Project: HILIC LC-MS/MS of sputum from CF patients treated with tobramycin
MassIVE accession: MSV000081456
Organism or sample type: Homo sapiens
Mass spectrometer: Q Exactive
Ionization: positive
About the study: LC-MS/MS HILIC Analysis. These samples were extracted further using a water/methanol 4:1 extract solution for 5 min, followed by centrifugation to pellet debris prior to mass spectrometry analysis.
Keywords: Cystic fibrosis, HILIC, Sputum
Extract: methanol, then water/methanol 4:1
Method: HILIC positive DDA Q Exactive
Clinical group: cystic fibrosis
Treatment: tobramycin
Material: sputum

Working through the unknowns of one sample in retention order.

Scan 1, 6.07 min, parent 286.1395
286.1393,0.44 C12H20N3O5+ precursor / 190.0911,0.13 / 189.0869,1.00 C7H13N2O4+ loss of C5H7NO / 138.8600,0.05 / 86.0602,0.18 C4H8NO+
Annotation: C12H20N3O5+; most likely C12H19N3O5 as [M+H]+. No structure assigned. A better scan would help confirm this. Estimated probability 0.93.
Chance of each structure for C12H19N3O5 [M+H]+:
Glycyl-prolyl-hydroxyproline, NCC(=O)N1CCCC1C(=O)N1CC(O)CC1C(=O)O: 22%
O=C(O)CNC(=O)C1CC(O)CN1C(=O)C1CCCN1: 7%
O=C(NCC(=O)N1CC(O)CC1C(=O)O)C1CCCN1 (in silico): 6%
none of these: 65%

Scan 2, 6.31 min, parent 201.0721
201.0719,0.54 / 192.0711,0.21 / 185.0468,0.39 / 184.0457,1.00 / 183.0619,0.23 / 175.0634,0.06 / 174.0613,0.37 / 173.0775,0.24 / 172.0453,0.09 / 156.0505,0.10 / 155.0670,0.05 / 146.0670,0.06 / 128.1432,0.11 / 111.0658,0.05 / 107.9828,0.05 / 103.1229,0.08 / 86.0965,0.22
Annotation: Neutral losses: NH3 to 184.0457, H2O to 183.0619, HCN to 174.0613, CO to 173.0775.

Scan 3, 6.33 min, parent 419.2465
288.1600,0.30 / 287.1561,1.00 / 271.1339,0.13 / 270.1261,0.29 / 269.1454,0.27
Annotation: Ranked ion formulas (unconfirmed): C23H36N2O3P+ (score 0.08, explains 71%).

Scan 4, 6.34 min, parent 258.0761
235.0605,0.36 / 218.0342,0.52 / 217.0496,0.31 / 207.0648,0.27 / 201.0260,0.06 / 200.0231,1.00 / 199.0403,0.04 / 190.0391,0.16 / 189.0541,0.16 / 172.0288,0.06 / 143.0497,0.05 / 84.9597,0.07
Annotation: Likely calcium adduct ion: CaC8H16N3O4+. Estimated probability 0.82.

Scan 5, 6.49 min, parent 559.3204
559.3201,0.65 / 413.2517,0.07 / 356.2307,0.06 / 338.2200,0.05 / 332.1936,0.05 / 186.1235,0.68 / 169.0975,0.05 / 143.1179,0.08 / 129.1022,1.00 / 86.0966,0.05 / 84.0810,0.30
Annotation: Low-mass fragments fit 143.1179 C7H15N2O+, 129.1022 C6H13N2O+, 84.0810 C5H10N+. Possible markers: 84.0810 (lysine or pipecolate immonium).

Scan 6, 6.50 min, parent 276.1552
276.1551,0.26 C11H22N3O5+ precursor / 259.1278,0.15 / 129.1020,0.23 C6H13N2O+ / 85.0842,0.07 / 84.0809,1.00 C5H10N+
Annotation: Tentatively lysylglutamic acid, NCCCCC(N)C(=O)NC(CCC(=O)O)C(=O)O or a related isomer (C11H21N3O5, [M+H]+). Estimated probability 0.52.
Chance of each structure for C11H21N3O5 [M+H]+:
lysylglutamic acid, NCCCCC(N)C(=O)NC(CCC(=O)O)C(=O)O: 52%
gamma-Glutamyllysine, NCCCCC(NC(=O)CCC(N)C(=O)O)C(=O)O: 3%
none of these: 45%

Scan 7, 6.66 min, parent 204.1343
204.1349,0.29 C8H18N3O3+ precursor / 187.1080,0.16 C8H15N2O3+ loss of NH3 / 186.1230,0.05 C8H16N3O2+ loss of H2O / 169.0970,0.06 C8H13N2O2+ loss of H2O + NH3 / 147.1130,0.13 C6H15N2O2+ loss of C2H3NO / 141.1022,0.06 C7H13N2O+ loss of CH5NO2 / 130.0865,0.36 C6H12NO2+ loss of C2H6N2O / 129.1022,0.45 C6H13N2O+ loss of C2H5NO2 / 126.0553,0.05 C6H8NO2+ loss of C2H10N2O / 85.0843,0.05 / 84.0809,1.00 C5H10N+
Annotation: Tentatively GK dipeptide, NCCCCC(NC(=O)CN)C(=O)O or a related isomer (C8H17N3O3, [M+H]+). Class: Carboxylic acids and derivatives. Estimated probability 0.51.
Chance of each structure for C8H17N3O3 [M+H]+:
GK dipeptide, NCCCCC(NC(=O)CN)C(=O)O: 51%
lysylglycine, NCCCCC(N)C(=O)NCC(=O)O: 10%
none of these: 39%

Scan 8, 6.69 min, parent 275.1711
275.1706,0.32 C11H23N4O4+ precursor / 258.1459,0.18 / 172.9521,0.06 / 147.1124,0.27 C6H15N2O2+ / 147.0764,0.05 C5H11N2O3+ / 130.0863,0.21 C6H12NO2+ / 129.1024,0.55 C6H13N2O+ / 84.0809,1.00 C5H10N+
Annotation: Tentatively Lys-Gln, NCCCCC(N)C(=O)NC(CCC(N)=O)C(=O)O or a related isomer (C11H22N4O4, [M+H]+). Estimated probability 0.58.
Chance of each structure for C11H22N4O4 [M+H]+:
Lys-Gln, NCCCCC(N)C(=O)NC(CCC(N)=O)C(=O)O: 58%
none of these: 42%

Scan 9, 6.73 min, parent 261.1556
261.1556,0.46 C10H21N4O4+ precursor / 245.1134,0.25 / 226.1192,0.09 C10H16N3O3+ loss of H2O + NH3 / 209.0919,0.08 / 151.1312,0.05 / 147.1126,0.41 C6H15N2O2+ / 141.8263,0.05 / 130.0864,0.57 C6H12NO2+ / 129.1022,0.66 C6H13N2O+ / 97.9006,0.05 / 84.0809,1.00 C5H10N+ / 81.9811,0.05
Annotation: Tentatively Asparaginyl-Lysine, NCCCCC(NC(=O)C(N)CC(N)=O)C(=O)O or a related isomer (C10H20N4O4, [M+H]+). Class: Carboxylic acids and derivatives. Estimated probability 0.62.
Chance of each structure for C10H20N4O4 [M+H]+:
Asparaginyl-Lysine, NCCCCC(NC(=O)C(N)CC(N)=O)C(=O)O: 62%
none of these: 38%

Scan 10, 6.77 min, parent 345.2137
345.2148,0.49 C15H29N4O5+ precursor / 302.0188,0.58 / 258.1448,0.13 C11H20N3O4+ loss of C4H9NO / 244.1661,0.26 C11H22N3O3+ / 217.0273,0.11 / 200.1026,0.15 C8H14N3O3+ / 186.0452,0.13 / 183.0766,0.15 C8H11N2O3+ / 172.0289,0.11 / 171.1126,0.26 C8H15N2O2+ / 166.0500,0.15 C8H8NO3+ / 157.0064,0.09 / 147.1127,0.94 C6H15N2O2+ / 130.0863,0.28 C6H12NO2+ / 129.1021,0.50 C6H13N2O+ / 112.0993,1.00 / 89.0709,0.41 C3H9N2O+ / 84.0809,0.43 C5H10N+
Annotation: Tentatively threonylprolyllysine, CC(O)C(N)C(=O)N1CCCC1C(=O)NC(CCCCN)C(=O)O or a related isomer (C15H28N4O5, [M+H]+). Estimated probability 0.64.
Chance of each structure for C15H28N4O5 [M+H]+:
threonylprolyllysine, CC(O)C(N)C(=O)N1CCCC1C(=O)NC(CCCCN)C(=O)O: 64%
none of these: 36%

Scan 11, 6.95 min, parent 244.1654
244.1646,0.39 C11H22N3O3+ precursor / 226.1555,0.08 C11H20N3O2+ loss of H2O / 201.1027,0.06 / 165.8285,0.05 / 147.1132,0.09 C6H15N2O2+ loss of C5H7NO / 129.1021,0.11 C6H13N2O+ / 116.0707,0.06 C5H10NO2+ / 101.1071,0.07 C5H13N2+ / 85.0846,0.07 / 84.0808,1.00 C5H10N+
Annotation: Tentatively Lysylproline, NCCCCC(N)C(=O)N1CCCC1C(=O)O or a related isomer (C11H21N3O3, [M+H]+). Estimated probability 0.64.
Chance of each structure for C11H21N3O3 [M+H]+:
Lysylproline, NCCCCC(N)C(=O)N1CCCC1C(=O)O: 64%
none of these: 36%

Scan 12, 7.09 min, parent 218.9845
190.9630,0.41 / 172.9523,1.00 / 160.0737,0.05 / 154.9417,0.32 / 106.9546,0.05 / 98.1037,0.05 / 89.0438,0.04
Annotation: Likely inorganic or metal-containing ion. Estimated probability 0.80.

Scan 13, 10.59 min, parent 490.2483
490.2484,1.00 C18H37N5NaO9+ precursor / 462.8557,0.04 / 398.8131,0.05 / 346.1592,0.06 C12H25N3NaO7+ / 329.1814,0.16 / 174.8526,0.04
Annotation: C18H37N5NaO9+; most likely C18H37N5O9 as [M+Na]+. No structure assigned. Class: Organooxygen compounds. Estimated probability 0.73.
Chance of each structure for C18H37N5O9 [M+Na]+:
Tobramycin, NCC1OC(OC2C(N)CC(N)C(OC3OC(CO)C(O)C(N)C3O)C2O)C(N)CC1O: 27%
NCC1OC(OC2C(N)CC(N)C(OC(O)C(O)=C(N)C(O)CCO)C2O)C(N)CC1O: 3%
none of these: 70%

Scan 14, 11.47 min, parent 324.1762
205.1184,0.18 C8H17N2O4+ / 187.1078,0.06 C8H15N2O3+ / 164.1114,0.05 / 163.1077,1.00 C6H15N2O3+ / 162.0758,0.16 C6H12NO4+ / 145.0976,0.06 C6H13N2O2+ / 144.0647,0.05 C6H10NO3+ / 112.1119,0.12 C7H14N+ / 102.0552,0.06 C4H8NO2+ / 84.0446,0.06 C4H6NO+
Annotation: C12H26N3O7+; most likely C12H25N3O7 as [M+H]+. No structure assigned. Estimated probability 0.98.
Chance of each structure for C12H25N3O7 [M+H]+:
4-O-(6-Amino-6-deoxy-glucopyranosyl)-2-deoxy-streptamine, NCC1OC(OC2C(N)CC(N)C(O)C2O)C(O)C(O)C1O: 21%
Paromamine, NC1CC(N)C(OC2OC(CO)C(O)C(O)C2N)C(O)C1O: 19%
Tobramycin, fragment AB or degraded, NC1CC(N)C(OC2OC(CO)C(O)C(N)C2O)C(O)C1O: 18%
none of these: 42%

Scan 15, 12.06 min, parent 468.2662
324.1754,0.17 / 205.1182,0.29 C8H17N2O4+ / 187.1074,0.09 C8H15N2O3+ / 164.1115,0.06 / 163.1076,1.00 C6H15N2O3+ / 162.0761,0.07 C6H12NO4+ / 145.0972,0.39 C6H13N2O2+ / 128.0705,0.06 C6H10NO2+ / 127.0866,0.13 C6H11N2O+ / 98.0601,0.11 C5H8NO+
Annotation: [M+H]+ of C18H37N5O9, probably Tobramycin, NCC1OC(OC2C(N)CC(N)C(OC3OC(CO)C(O)C(N)C3O)C2O)C(N)CC1O. Class: Organooxygen compounds. Estimated probability 0.89.
Chance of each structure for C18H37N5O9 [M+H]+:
Tobramycin, NCC1OC(OC2C(N)CC(N)C(OC3OC(CO)C(O)C(N)C3O)C2O)C(N)CC1O: 89%
none of these: 11%

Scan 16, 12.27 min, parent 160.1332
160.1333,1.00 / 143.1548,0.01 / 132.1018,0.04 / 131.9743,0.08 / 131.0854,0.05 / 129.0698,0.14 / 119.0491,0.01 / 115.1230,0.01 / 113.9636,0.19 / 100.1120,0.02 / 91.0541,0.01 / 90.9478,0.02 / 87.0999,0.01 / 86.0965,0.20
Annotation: Ion formula C8H18NO2+; adduct and structure open.

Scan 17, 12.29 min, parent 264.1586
264.1590,0.84 C15H22NO3+ precursor / 220.1696,0.22 C14H22NO+ loss of CO2 / 101.1201,0.11 / 100.1121,0.46 C6H14N+ / 87.0996,0.05 / 86.0965,1.00 C5H12N+
Annotation: Tentative composition C15H22NO3+. Estimated probability 0.60.

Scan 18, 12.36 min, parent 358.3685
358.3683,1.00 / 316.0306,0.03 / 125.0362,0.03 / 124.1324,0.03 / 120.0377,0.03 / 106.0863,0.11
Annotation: Tentative composition C22H48NO2+.

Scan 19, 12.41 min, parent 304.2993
304.2989,1.00 C21H38N+ precursor / 296.1433,0.03 / 213.2405,0.06 / 212.2376,0.33 C14H30N+ loss of C7H8 / 91.0542,0.44 C7H7+ / 90.9768,0.05 / 76.0331,0.03
Annotation: Tentatively Benzododecinium, CCCCCCCCCCCC[N+](C)(C)Cc1ccccc1 or a related isomer (C21H38N, [M]+). Class: Benzene and substituted derivatives. Estimated probability 0.51.
Chance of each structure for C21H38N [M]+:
Benzododecinium, CCCCCCCCCCCC[N+](C)(C)Cc1ccccc1: 51%
none of these: 49%

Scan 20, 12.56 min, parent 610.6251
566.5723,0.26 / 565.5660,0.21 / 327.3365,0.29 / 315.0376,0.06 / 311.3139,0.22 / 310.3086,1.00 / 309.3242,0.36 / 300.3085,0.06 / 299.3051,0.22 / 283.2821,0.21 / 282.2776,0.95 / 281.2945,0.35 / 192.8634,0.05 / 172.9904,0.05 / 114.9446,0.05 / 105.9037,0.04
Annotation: Tentative composition C38H80N3O2+. Another ion of the same compound would help confirm this.

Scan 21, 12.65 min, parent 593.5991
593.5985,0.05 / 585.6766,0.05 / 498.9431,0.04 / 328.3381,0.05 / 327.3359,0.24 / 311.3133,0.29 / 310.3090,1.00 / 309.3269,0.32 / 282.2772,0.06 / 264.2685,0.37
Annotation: C38H77N2O2+; most likely C38H76N2O2 as [M+H]+. No structure assigned.

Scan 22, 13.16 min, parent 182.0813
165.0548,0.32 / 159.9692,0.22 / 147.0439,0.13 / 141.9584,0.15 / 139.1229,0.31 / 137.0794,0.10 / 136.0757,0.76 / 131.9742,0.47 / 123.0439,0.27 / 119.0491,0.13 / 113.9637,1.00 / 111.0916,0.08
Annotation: Ion formula C9H12NO3+; adduct and structure open. Some main peaks are unassigned, so the spectrum may be mixed.
